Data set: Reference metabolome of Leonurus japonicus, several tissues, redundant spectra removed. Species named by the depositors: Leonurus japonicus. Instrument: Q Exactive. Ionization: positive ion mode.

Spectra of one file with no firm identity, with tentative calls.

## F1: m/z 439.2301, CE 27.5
69.034 = 5; 69.071 = 7; 191.105 = 17 "C10H16NaO2+"; 203.053 = 54 "C6H12NaO6+"; 209.114 = 6; 259.168 = 14 "C15H24NaO2+ (C6H12O6 lost)"; 371.167 = 246 "C16H28NaO8+ (C5H8 lost)"; 372.169 = 9; 421.220 = 12 "C21H34NaO7+ (H2O lost)"; 439.230 = 1000 "C21H36NaO8+ precursor"
Result: Likely formula C21H36O8 ([M+Na]+, ion C21H36NaO8+). Estimated probability 0.79.
Candidates for C21H36O8 [M+Na]+, with the chance of each: C=CC(C)(O)CC=CC1(C)CCC(C(C)(C)OC2OC(CO)C(O)C(O)C2O)O1 (0.42) | C=C1CC(O)C(O)C2(C)CCC(C(C)(C)OC3OC(CO)C(O)C(O)C3O)CC12 (0.07) | CC1C(=O)CC(O)C2(C)CCC(C(C)(C)OC3OC(CO)C(O)C(O)C3O)CC12 (0.06) | CC(C)(OC1OC(CO)C(O)C(O)C1O)C1CCC23COC(C)(CCC2O)C3C1 (0.04) | Atractyloside G, C=C1C(O)C(O)CC2(C)CCC(C(C)(C)OC3OC(CO)C(O)C(O)C3O)CC12 (0.03) | none of these (0.38)

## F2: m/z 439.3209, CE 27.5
81.071 = 158 "C6H9+"; 89.060 = 195; 95.086 = 155 "C7H11+"; 107.086 = 192 "C8H11+"; 109.101 = 151 "C8H13+"; 119.086 = 171 "C9H11+"; 121.102 = 161 "C9H13+"; 135.117 = 133 "C10H15+"; 165.091 = 1000 "C10H13O2+"; 205.122 = 160 "C13H17O2+"
Result: Tentative composition C29H43O3+. Likely class: Prenol lipids. Estimated probability 0.83.

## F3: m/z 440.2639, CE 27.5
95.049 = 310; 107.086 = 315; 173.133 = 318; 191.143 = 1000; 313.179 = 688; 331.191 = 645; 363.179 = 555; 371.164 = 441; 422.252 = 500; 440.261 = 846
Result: Tentative formulas, best first: C23H38NO7+ (70% of fragment height). If C23H38NO7+: peaks explained: 331.191 C20H27O4+, 313.179 C20H25O3+, 191.143 C13H19O+, 173.133 C13H17+, 107.086 C8H11+, 95.049 C6H7O+.

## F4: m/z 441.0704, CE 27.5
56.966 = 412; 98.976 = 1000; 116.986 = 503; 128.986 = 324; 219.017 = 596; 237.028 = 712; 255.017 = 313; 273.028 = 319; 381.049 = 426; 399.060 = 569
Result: Likely calcium adduct ion: CaC17H21O11+. Estimated probability 0.81.

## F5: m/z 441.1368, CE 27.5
73.029 = 15; 97.029 = 15; 131.107 = 17; 193.083 = 1000 "C9H14NaO3+"; 194.087 = 25; 227.052 = 13; 271.043 = 80 "C9H12NaO8+ (C9H14O3 lost)"; 355.134 = 16; 397.148 = 166 "C17H26NaO9+ (CO2 lost)"; 441.135 = 560 "C18H26NaO11+ precursor"
Result: Likely formula C18H26O11 ([M+Na]+, ion C18H26NaO11+). Estimated probability 0.72.

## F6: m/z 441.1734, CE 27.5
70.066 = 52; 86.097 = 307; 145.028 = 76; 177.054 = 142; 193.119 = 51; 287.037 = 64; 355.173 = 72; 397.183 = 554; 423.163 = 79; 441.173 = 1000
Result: Neutral losses: H2O to 423.163, CO2 to 397.183, C3H2O3 to 355.173. By mass alone: 86.097 C5H12N+. Commonly read as 86.097 (leucine or isoleucine immonium), though other structures fit.

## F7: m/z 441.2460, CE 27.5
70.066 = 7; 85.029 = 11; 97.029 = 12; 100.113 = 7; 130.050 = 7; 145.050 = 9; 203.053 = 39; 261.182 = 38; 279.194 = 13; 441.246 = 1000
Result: Neutral losses: C6H10O5 to 279.194, C6H12O6 to 261.182. By mass alone: 145.050 C6H9O4+, 130.050 C5H8NO3+, 100.113 C6H14N+, 85.029 C4H5O2+.

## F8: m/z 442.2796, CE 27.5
119.086 = 698 "C9H11+"; 121.101 = 1000 "C9H13+"; 159.117 = 742 "C12H15+"; 163.112 = 606 "C11H15O+"; 193.159 = 675 "C13H21O+"; 315.195 = 998 "C20H27O3+ (C3H13NO4 lost)"; 333.206 = 601 "C20H29O4+ (C3H11NO3 lost)"; 365.195 = 781; 424.270 = 729 "C23H38NO6+ (H2O lost)"; 442.281 = 984 "C23H40NO7+ precursor"
Result: Tentative composition C23H40NO7+. Estimated probability 0.84.

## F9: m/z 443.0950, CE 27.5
57.071 = 114 "C4H9+"; 73.029 = 138 "C3H5O2+"; 85.065 = 150 "C5H9O+"; 97.029 = 77 "C5H5O2+"; 113.096 = 120 "C7H13O+"; 131.107 = 444; 132.110 = 189; 383.073 = 816 "C18H16NaO8+ (C2H4O2 lost)"; 384.077 = 79; 443.095 = 1000 "C20H20NaO10+ precursor"
Result: Tentative composition C20H20NaO10+. Estimated probability 0.81.

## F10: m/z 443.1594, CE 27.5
54.035 = 33; 55.042 = 29; 81.045 = 202 "C4H5N2+"; 82.053 = 93; 122.071 = 1000 "C6H8N3+"; 123.079 = 901 "C6H9N3+•"; 165.077 = 40 "C7H9N4O+"; 269.034 = 29; 281.106 = 584; 443.159 = 786 "C18H27N4O7S+ precursor"
Result: Tentative composition C18H27N4O7S+. Estimated probability 0.67.
Candidates for C18H26N4O7S [M+H]+, with the chance of each: Cc1ncc(Cn2c(C)c(CCOC3OC(CO)C(O)C(O)C3O)sc2=O)c(N)n1 (in silico) (0.17) | none of these (0.83)

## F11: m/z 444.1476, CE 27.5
95.050 = 177 "C6H7O+"; 109.029 = 1000 "C6H5O2+"; 119.086 = 173 "C9H11+"; 147.080 = 339 "C10H11O+"; 175.075 = 178 "C11H11O2+"; 179.052 = 49 "C10H11OS+"; 186.022 = 51 "C7H8NO3S+"; 215.107 = 216 "C14H15O2+"; 229.122 = 87 "C15H17O2+"; 257.117 = 437 "C16H17O3+ (C7H9NO3S lost)"
Result: Tentative composition C23H26NO6S+. Estimated probability 0.58.

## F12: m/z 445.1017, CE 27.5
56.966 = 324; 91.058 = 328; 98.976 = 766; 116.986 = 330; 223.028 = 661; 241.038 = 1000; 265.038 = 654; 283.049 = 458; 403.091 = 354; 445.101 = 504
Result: Likely calcium adduct ion: CaC17H25O11+. Estimated probability 0.53.

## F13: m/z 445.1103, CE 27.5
70.066 = 47; 73.047 = 51; 86.097 = 74; 91.058 = 72; 181.049 = 160 "C9H9O4+"; 324.155 = 84; 359.030 = 44; 385.089 = 1000 "C18H18NaO8+ (C2H4O2 lost)"; 386.091 = 39; 445.110 = 943 "C20H22NaO10+ precursor"
Result: Tentative composition C20H22NaO10+. Estimated probability 0.64.

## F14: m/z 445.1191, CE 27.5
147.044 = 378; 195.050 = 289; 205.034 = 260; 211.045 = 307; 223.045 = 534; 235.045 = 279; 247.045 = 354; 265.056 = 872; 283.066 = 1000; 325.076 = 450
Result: Neutral losses: C6H10O5 to 283.066, C6H12O6 to 265.056.

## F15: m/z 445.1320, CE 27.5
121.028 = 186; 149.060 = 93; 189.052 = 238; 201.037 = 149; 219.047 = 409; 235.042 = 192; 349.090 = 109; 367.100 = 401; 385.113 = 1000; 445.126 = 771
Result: Tentative formulas, best first: C17H26NaO12+ (79% of fragment height). The first would be C17H26O12 as [M+Na]+. If C17H26NaO12+: peaks explained: 385.113 C17H21O10+, 367.100 C15H20NaO9+, 235.042 C6H12NaO8+, 219.047 C6H12NaO7+, 201.037 C6H10NaO6+, 189.052 C9H10NaO3+, 149.060 C9H9O2+, 121.028 C7H5O2+. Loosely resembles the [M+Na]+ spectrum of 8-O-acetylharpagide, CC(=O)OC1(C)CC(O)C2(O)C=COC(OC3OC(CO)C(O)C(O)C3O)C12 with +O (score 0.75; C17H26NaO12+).
